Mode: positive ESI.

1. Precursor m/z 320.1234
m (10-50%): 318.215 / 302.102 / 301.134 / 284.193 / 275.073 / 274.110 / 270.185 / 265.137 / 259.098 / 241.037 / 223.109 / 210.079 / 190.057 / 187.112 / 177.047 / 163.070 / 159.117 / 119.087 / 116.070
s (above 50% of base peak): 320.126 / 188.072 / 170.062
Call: Low-mass fragments fit 159.117 C12H15+, 119.087 C9H11+, 116.070 C5H10NO2+. Elutes at 127 s.

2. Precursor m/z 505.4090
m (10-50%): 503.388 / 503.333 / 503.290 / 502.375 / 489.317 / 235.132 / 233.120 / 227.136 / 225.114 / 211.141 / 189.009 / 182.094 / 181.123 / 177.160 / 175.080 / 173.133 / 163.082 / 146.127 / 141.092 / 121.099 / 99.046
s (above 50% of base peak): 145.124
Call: Best ion formula, uncertain: C28H57O7+. This scan alone may not settle the call. Some main peaks are unassigned, so the spectrum may be mixed. Elutes at 420 s.

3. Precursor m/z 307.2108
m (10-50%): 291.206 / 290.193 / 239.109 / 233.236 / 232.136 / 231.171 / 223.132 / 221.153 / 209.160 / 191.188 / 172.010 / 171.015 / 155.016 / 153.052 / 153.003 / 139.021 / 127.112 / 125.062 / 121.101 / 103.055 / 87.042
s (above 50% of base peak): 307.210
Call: Low-mass fragments fit 121.101 C9H13+, 103.055 C8H7+. Elutes at 564 s.

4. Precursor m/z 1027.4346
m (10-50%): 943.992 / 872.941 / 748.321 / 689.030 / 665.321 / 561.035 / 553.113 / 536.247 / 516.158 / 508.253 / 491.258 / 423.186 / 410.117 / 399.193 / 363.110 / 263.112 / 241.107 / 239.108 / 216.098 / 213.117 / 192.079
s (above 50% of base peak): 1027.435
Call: Best ion formula, uncertain: C49H71O23+. Elutes at 117 s.
Peaks: 1027.435 C49H71O23+ (precursor); 491.258 C34H35O3+; 423.186 C18H31O11+; 399.193 C27H27O3+; 363.110 C11H23O13+; 263.112 C11H19O7+; 241.107 C12H17O5+; 239.108 C16H15O2+
Possible structures for C49H70O23 [M+H]+ (probability): Demycarosyl-mithramycin, COC(C(=O)O)C1Cc2cc3cc(OC4CC(OC5CC(O)C(O)C(C)O5)C(O)C(C)O4)c(C)c(O)c3c(O)c2C(=O)C1OC1CC(OC2CC(OC3CC(C)(O)C(O)C(C)O3)C(O)C(C)O2)C(O)C(C)O1 20%; none of these 80%

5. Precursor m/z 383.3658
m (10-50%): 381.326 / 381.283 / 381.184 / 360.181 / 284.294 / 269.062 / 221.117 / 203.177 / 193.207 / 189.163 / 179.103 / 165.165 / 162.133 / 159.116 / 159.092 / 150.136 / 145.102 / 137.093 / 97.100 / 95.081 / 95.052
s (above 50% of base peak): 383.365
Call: Best ion formula, uncertain: C28H47+. This scan alone may not settle the call. Some main peaks are unassigned, so the spectrum may be mixed. Elutes at 488 s.

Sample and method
Organism or sample type: Homo sapiens
Instrument: maXis
Preparation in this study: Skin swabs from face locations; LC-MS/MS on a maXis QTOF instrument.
This injection: treatment: no cleanser (washout, water only); time: end of washout, week 4; material: facial skin swab
Data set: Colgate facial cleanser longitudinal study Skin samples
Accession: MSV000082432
